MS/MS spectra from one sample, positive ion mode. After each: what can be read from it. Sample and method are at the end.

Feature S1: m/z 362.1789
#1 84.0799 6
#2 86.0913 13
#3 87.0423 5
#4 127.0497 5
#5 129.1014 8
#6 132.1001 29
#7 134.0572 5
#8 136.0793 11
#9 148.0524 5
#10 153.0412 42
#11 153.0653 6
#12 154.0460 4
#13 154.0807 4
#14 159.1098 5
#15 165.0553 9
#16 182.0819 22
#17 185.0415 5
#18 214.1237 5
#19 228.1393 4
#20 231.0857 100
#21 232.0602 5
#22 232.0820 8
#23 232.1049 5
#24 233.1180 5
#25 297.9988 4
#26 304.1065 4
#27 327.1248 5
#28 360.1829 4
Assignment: Small ions: 127.0497 C5H7N2O2+, 84.0799 C5H10N+. RT 0.6 min.

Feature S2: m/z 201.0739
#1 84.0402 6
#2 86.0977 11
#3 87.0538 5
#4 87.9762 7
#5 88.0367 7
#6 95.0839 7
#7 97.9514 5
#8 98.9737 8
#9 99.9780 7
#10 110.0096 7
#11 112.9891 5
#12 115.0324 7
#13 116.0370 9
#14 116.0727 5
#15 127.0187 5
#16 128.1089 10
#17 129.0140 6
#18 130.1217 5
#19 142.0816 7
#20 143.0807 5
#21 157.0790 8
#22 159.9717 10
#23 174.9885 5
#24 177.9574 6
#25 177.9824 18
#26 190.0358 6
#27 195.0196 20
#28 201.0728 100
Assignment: Precursor loses C3H9NO2 to 110.0096. Small ions: 143.0807 C6H11N2O2+. RT 0.8 min.

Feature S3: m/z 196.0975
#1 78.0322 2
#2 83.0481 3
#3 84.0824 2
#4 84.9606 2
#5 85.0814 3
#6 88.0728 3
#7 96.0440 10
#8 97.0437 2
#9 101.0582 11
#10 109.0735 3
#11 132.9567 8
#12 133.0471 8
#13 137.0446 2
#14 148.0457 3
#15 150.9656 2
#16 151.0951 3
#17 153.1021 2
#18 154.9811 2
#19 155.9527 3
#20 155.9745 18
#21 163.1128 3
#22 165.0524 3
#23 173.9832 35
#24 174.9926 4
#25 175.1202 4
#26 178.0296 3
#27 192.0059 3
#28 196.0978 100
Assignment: Ion formula probably C10H14NO3+. A better scan would help confirm this. RT 0.9 min.

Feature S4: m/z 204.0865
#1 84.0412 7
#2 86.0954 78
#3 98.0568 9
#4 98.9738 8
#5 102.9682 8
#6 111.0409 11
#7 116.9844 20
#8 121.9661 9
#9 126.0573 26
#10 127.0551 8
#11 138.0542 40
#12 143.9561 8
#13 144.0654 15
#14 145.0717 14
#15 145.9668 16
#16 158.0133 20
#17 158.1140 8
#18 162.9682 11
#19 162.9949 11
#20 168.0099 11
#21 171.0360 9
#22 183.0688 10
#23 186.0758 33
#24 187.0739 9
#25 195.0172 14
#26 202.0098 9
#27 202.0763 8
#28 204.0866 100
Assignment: Composition C8H14NO5+; not identified further. Possibly formed in the source. RT 0.9 min.

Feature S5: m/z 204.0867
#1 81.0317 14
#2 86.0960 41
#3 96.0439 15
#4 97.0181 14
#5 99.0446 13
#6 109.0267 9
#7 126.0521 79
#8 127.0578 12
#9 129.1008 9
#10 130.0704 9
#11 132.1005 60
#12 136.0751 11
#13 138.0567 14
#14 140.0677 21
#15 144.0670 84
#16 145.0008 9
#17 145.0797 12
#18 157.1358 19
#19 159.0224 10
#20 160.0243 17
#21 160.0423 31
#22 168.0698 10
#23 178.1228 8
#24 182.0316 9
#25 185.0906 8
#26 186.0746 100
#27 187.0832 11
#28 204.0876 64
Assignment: Composition C8H14NO5+; not identified further. Possibly formed in the source. RT 1.6 min.

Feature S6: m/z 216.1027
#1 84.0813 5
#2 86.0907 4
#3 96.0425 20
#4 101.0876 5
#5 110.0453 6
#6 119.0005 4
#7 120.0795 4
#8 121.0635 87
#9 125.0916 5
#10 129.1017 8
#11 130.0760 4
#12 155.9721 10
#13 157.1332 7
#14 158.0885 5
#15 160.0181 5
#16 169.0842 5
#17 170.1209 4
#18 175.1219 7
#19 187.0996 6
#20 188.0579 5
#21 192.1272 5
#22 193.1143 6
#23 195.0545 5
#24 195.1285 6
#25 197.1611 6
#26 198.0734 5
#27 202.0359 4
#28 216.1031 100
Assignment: Small ions: 84.0813 C5H10N+. RT 1.8 min.

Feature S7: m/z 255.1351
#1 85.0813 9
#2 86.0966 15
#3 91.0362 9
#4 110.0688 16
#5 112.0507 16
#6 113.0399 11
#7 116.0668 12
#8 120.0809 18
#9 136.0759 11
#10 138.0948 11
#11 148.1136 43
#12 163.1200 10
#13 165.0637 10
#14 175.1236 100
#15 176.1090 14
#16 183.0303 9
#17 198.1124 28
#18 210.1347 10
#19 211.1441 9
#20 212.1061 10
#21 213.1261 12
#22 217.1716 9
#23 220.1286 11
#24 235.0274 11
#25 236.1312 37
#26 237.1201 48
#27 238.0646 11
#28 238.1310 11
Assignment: Ion formula probably C12H19N2O4+. RT 1.9 min.

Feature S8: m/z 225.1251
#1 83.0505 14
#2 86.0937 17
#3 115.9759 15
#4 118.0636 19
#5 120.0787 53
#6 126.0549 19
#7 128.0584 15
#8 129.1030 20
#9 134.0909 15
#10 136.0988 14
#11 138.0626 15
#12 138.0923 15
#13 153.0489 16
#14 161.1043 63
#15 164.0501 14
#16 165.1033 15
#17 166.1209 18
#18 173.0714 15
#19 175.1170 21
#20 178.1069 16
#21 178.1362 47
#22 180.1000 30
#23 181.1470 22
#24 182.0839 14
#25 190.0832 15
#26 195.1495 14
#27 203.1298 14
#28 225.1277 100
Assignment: Precursor loses C2H4O2 to 165.1033. Small ions: 126.0549 C6H8NO2+. RT 2.1 min.

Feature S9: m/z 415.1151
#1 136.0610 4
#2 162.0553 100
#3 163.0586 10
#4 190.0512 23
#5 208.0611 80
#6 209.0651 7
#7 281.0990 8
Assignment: Likely formula C10H9NO4 ([2M+H]+, ion C20H19N2O8+). Another ion of the same compound would help confirm this. Estimated probability 0.88. RT 2.2 min.
Assigned peaks: 162.0553: C9H8NO2+; 136.0610: C4H10NO4+

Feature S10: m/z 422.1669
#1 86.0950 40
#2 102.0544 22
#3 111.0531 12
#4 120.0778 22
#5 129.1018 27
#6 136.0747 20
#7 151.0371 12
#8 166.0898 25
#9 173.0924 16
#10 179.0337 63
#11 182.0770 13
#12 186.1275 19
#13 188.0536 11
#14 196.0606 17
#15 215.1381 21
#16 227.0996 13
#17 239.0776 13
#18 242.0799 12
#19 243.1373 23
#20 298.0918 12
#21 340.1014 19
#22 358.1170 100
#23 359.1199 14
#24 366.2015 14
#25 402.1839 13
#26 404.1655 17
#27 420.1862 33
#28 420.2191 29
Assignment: Small ions: 102.0544 C4H8NO2+. RT 2.3 min.

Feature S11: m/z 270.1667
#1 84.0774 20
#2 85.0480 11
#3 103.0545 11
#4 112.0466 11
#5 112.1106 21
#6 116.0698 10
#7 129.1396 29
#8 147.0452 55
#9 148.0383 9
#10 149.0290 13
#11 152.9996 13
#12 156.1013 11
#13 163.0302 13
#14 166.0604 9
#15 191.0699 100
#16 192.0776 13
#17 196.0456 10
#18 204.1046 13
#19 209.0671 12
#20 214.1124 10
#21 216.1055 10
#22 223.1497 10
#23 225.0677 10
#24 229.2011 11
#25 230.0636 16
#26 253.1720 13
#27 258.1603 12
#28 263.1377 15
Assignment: Small ions: 116.0698 C5H10NO2+. RT 2.6 min.

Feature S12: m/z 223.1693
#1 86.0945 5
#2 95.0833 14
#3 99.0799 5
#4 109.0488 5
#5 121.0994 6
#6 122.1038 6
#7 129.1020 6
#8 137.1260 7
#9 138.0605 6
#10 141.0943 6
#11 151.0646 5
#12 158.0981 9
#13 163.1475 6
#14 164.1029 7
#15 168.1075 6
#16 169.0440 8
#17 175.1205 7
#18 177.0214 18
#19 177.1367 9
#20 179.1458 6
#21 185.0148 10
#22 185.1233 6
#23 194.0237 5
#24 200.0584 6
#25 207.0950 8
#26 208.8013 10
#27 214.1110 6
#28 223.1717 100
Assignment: Precursor loses C2H4O2 to 163.1475. Small ions: 163.1475 C12H19+. RT 2.6 min.

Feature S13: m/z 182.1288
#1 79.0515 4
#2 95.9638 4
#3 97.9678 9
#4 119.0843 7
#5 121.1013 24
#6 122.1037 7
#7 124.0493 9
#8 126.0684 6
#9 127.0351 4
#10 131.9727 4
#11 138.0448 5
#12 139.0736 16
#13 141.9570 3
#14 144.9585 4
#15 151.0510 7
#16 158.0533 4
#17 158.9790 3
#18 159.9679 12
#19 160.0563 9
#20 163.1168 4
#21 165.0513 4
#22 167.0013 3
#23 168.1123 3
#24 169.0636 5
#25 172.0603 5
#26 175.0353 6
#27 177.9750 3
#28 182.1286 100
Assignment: Ion formula probably C9H16N3O+. The call may need more than this one scan. RT 2.6 min.

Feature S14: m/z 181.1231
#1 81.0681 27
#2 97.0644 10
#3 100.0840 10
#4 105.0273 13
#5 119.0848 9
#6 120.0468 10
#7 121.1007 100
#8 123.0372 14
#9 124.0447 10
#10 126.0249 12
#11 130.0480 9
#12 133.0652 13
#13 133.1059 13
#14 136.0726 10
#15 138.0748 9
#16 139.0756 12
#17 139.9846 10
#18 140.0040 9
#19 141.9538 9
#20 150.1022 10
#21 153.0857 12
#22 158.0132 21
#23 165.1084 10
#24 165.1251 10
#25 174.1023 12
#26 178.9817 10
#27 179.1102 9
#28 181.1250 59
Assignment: Precursor loses C3H6 to 139.0756, C2H4O2 to 121.1007. Small ions: 139.0756 C8H11O2+, 121.1007 C9H13+, 119.0848 C9H11+. Formula candidates: C11H17O2+ 0.08. RT 2.7 min.

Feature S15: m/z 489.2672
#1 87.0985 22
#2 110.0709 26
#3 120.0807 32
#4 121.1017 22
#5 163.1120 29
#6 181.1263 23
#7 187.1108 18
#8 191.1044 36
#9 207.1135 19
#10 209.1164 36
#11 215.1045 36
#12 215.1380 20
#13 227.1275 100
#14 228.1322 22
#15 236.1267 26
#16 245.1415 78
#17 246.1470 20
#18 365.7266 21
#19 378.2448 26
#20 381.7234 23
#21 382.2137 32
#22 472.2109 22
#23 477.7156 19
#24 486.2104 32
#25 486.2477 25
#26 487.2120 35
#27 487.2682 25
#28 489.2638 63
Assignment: Small ions: 163.1120 C11H15O+, 121.1017 C9H13+, 120.0807 C8H10N+, 110.0709 C5H8N3+. Often a marker: 120.0807 (phenylalanine immonium), 110.0709 (histidine immonium); isomers are possible. RT 2.7 min.

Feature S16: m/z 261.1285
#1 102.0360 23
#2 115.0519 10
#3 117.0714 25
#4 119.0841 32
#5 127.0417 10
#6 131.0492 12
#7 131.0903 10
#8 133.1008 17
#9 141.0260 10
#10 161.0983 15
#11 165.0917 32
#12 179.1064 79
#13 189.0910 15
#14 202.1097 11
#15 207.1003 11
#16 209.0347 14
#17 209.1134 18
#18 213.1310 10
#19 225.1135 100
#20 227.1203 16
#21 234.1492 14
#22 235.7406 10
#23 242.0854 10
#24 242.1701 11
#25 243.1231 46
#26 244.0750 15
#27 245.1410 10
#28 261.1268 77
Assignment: Ion formula probably C11H21N2O3S+. A better scan would help confirm this. RT 2.7 min.

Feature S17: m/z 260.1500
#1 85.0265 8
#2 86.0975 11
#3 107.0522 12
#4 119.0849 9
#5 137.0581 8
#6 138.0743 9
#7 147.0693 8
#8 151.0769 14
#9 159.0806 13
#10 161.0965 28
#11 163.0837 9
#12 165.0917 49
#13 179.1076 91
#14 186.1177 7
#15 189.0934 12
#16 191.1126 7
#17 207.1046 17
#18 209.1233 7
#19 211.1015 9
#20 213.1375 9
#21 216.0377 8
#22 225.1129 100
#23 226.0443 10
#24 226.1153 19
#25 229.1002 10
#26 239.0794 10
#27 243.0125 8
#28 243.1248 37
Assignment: Ion formula probably C12H22NO5+. RT 2.8 min.

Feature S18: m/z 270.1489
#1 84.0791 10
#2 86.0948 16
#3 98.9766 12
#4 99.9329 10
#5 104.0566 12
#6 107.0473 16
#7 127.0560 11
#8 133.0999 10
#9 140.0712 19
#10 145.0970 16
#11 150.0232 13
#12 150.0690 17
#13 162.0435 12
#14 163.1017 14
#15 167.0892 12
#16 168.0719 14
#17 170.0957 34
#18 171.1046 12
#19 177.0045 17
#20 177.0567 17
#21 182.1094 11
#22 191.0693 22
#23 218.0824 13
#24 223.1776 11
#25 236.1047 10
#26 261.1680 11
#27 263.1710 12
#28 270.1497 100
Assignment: Ion formula probably C17H20NO2+. A better scan would help confirm this. Much of the strong signal is not assigned to this ion. RT 2.8 min.

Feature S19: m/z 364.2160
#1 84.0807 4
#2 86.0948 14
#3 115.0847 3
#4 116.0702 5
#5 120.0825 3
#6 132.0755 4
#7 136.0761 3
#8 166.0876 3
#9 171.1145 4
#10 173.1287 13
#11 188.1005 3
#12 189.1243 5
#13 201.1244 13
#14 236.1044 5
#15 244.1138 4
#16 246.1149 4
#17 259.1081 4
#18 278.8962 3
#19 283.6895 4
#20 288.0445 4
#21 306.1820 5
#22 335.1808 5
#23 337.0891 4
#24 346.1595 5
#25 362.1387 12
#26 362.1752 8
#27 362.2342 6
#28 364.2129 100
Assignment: Small ions: 136.0761 C8H10NO+, 116.0702 C5H10NO2+, 84.0807 C5H10N+. Often a marker: 136.0761 (tyrosine immonium), 84.0807 (lysine or pipecolate immonium); isomers are possible. RT 2.9 min.

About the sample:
Organism or sample type: Mus musculus
Instrument: maXis
Sample: treatment: normal chow diet; health: NASH, adenomas, no IgA; material: feces; extract: ethanol-water (9:1); time: 11 months; antibiotics: none; method: reverse phase C18, ESI positive, maXis Impact HD; genotype: Iga knockout; strain: C57Bl/6
Title: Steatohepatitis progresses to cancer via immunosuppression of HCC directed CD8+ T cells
